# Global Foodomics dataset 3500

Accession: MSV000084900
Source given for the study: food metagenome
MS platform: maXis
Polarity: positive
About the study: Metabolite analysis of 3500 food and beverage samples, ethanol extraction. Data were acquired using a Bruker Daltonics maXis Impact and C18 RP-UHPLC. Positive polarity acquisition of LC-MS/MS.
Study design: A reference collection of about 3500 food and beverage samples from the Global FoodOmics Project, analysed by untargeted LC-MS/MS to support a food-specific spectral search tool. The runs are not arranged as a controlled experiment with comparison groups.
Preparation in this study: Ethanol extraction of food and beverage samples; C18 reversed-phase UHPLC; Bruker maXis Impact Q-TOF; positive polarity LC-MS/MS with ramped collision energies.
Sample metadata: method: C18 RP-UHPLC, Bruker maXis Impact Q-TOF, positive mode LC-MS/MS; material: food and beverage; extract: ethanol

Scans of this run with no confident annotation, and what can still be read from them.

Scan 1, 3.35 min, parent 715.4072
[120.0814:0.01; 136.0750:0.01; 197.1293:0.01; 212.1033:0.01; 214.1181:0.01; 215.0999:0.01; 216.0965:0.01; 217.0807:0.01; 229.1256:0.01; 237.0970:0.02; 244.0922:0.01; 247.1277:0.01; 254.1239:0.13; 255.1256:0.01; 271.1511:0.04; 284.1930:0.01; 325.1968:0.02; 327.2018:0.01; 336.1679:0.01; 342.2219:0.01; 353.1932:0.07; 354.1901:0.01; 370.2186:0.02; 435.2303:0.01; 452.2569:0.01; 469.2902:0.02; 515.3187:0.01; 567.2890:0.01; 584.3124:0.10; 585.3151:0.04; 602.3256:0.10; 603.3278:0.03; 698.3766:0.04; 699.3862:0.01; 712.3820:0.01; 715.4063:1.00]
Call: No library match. No confident formula. Fragments with one fitting formula: 120.0814 C8H10N+.

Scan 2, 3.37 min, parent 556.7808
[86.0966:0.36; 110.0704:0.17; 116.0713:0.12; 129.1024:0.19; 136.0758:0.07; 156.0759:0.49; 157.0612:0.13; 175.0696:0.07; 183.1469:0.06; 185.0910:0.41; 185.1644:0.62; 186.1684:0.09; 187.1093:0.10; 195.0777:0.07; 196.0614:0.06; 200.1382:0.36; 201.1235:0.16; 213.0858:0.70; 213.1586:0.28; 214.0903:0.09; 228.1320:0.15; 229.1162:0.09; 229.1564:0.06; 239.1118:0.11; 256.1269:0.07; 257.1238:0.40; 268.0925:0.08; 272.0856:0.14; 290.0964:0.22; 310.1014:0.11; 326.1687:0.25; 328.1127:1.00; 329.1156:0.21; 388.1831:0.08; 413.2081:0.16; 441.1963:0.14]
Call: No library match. No confident formula. Fragments with one fitting formula: 157.0612 C6H9N2O3+, 136.0758 C8H10NO+, 116.0713 C5H10NO2+, 86.0966 C5H12N+.

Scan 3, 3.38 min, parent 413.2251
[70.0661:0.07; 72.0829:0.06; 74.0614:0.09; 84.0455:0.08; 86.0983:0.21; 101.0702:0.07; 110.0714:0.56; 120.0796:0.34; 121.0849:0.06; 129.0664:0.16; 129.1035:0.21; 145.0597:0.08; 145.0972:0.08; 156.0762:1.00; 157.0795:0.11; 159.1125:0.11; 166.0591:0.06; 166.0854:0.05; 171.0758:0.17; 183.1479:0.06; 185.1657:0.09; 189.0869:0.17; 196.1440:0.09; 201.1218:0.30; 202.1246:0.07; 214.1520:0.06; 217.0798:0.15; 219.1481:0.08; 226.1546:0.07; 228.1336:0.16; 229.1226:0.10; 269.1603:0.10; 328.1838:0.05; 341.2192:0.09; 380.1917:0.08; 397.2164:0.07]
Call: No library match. No confident formula. Fragments with one fitting formula: 145.0972 C6H13N2O2+, 129.0664 C5H9N2O2+, 110.0714 C5H8N3+.

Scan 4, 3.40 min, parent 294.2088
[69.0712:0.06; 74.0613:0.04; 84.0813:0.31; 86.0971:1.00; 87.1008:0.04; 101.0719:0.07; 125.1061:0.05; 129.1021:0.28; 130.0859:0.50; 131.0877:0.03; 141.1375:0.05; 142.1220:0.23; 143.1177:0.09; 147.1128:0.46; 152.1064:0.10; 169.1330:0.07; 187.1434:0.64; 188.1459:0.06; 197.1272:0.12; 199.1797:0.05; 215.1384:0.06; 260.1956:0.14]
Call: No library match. No confident formula. Fragments with one fitting formula: 86.0971 C5H12N+, 84.0813 C5H10N+.

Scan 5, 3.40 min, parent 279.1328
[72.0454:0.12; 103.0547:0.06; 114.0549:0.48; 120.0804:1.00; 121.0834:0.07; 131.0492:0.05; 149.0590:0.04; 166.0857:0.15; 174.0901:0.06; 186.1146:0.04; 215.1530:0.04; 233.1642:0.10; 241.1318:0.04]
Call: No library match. No confident formula. Fragments with one fitting formula: 120.0804 C8H10N+, 114.0549 C5H8NO2+, 103.0547 C8H7+.

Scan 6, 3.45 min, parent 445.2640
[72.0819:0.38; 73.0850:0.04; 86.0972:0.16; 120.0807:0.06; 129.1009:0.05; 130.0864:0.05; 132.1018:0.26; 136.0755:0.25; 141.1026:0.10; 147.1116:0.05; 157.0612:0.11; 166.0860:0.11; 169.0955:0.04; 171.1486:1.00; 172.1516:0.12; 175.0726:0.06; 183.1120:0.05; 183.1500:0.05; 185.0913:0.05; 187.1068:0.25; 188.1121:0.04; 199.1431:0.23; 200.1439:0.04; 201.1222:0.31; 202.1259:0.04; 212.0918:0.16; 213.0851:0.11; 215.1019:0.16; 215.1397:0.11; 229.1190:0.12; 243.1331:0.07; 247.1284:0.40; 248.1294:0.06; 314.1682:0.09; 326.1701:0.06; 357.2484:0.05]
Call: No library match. No confident formula. Fragments with one fitting formula: 157.0612 C6H9N2O3+, 141.1026 C7H13N2O+, 120.0807 C8H10N+, 86.0972 C5H12N+.

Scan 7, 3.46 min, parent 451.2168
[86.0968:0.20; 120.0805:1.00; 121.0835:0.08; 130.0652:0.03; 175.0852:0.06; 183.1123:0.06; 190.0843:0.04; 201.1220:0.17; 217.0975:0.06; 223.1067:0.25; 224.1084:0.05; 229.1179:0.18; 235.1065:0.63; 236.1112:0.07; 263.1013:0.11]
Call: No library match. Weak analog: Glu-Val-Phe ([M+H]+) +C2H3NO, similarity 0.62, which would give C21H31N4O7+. No confident formula. Fragments with one fitting formula: 120.0805 C8H10N+, 86.0968 C5H12N+.

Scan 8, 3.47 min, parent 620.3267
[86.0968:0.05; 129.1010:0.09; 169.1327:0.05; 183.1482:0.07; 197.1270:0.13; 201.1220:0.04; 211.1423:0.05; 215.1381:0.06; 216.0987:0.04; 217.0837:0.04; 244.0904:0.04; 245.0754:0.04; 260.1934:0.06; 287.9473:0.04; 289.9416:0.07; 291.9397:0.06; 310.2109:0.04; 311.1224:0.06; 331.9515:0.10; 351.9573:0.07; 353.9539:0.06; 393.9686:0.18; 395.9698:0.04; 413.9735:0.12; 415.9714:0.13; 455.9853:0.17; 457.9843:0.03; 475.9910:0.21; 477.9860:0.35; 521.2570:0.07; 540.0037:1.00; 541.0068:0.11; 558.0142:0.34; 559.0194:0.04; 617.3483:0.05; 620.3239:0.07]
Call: Composition C30H46N5O9+; not identified further. This scan alone may not settle the call. Some main peaks are unassigned, so the spectrum may be mixed.

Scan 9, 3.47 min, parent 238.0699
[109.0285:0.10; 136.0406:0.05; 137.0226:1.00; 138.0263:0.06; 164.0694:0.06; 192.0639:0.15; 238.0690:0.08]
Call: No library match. No confident formula. Neutral losses: CH2O2 to 192.0639, C5H7NO3 to 109.0285. Fragments with one fitting formula: 109.0285 C6H5O2+.

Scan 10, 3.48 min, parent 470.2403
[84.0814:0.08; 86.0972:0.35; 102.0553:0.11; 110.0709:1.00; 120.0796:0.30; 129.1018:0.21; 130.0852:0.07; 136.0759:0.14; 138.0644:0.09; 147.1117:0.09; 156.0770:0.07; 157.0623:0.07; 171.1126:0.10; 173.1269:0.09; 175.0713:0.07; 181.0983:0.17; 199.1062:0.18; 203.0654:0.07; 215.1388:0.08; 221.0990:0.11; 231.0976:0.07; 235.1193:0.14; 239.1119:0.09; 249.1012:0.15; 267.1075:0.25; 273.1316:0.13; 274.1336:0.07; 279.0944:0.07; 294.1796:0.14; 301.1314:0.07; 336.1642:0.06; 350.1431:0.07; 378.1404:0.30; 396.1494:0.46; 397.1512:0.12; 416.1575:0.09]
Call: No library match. No confident formula. Fragments with one fitting formula: 156.0770 C6H10N3O2+, 136.0759 C8H10NO+, 110.0709 C5H8N3+, 102.0553 C4H8NO2+, 86.0972 C5H12N+, 84.0814 C5H10N+.

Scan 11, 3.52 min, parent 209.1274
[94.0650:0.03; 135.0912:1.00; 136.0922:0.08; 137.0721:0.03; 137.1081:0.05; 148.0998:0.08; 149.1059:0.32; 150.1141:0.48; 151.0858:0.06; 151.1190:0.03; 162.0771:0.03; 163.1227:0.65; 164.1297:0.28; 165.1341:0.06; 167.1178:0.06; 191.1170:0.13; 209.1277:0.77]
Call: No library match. No confident formula. Neutral losses: H2O to 191.1170, CH2O2 to 163.1227, C2H4O2 to 149.1059. Fragments with one fitting formula: 137.1081 C8H13N2+.

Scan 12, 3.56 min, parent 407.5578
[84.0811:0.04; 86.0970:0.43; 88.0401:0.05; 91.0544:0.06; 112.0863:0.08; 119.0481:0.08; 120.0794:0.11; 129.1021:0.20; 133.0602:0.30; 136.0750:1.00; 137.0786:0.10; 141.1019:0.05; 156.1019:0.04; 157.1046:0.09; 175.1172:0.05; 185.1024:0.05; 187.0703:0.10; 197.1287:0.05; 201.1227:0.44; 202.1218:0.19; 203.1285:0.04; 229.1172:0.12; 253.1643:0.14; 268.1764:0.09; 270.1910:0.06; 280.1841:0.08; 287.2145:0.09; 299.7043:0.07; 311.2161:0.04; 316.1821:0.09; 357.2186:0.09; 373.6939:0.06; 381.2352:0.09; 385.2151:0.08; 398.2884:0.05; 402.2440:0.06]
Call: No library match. No confident formula. Fragments with one fitting formula: 91.0544 C7H7+, 86.0970 C5H12N+.

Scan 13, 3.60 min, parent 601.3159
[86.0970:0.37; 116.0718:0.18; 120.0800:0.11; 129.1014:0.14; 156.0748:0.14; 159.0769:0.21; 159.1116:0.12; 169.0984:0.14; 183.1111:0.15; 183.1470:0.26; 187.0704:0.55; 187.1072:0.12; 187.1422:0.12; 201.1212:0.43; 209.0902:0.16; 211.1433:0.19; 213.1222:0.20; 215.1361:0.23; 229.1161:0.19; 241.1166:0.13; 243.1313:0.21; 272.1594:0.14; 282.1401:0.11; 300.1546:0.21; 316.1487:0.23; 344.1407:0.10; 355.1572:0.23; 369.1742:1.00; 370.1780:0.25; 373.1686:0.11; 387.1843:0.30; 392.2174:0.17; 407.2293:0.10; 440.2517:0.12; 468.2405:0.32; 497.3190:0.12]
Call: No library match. No confident formula. Fragments with one fitting formula: 159.0769 C6H11N2O3+, 86.0970 C5H12N+.

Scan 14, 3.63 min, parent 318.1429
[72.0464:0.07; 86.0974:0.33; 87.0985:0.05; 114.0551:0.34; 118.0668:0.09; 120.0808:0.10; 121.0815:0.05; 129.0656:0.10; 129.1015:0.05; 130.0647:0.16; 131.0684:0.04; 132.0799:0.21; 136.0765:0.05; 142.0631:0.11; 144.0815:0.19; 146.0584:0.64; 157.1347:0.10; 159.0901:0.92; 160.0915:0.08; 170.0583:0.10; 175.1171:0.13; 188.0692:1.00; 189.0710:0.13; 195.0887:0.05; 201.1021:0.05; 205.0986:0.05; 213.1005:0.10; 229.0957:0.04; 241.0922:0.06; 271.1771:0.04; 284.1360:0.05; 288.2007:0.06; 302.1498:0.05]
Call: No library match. No confident formula. Fragments with one fitting formula: 144.0815 C10H10N+, 129.0656 C5H9N2O2+, 120.0808 C8H10N+, 114.0551 C5H8NO2+.

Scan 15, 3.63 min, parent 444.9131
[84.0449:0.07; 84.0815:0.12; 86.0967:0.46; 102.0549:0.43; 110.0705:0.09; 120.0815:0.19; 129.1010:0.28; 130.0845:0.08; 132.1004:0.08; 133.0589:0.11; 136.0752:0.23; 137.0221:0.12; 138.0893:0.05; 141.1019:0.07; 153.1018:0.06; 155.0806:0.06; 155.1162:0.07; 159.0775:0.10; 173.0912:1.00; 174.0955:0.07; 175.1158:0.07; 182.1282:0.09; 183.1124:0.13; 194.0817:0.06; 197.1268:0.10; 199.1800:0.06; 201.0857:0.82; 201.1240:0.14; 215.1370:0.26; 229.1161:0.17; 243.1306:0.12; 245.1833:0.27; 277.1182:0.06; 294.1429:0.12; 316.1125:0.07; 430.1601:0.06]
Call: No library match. No confident formula. Fragments with one fitting formula: 120.0815 C8H10N+, 102.0549 C4H8NO2+, 86.0967 C5H12N+, 84.0815 C5H10N+, 84.0449 C4H6NO+.

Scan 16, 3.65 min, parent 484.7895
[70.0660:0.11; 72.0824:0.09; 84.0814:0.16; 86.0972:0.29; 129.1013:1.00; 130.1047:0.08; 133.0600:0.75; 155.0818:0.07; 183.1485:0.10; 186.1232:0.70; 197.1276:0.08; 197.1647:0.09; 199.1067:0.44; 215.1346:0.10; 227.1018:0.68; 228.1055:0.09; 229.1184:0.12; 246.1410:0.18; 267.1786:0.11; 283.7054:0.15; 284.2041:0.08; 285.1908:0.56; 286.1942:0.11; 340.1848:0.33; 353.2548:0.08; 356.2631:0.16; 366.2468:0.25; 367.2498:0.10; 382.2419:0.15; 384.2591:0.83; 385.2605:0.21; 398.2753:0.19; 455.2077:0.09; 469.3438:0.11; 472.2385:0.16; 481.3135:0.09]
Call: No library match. No confident formula. Fragments with one fitting formula: 155.0818 C7H11N2O2+, 86.0972 C5H12N+, 84.0814 C5H10N+.
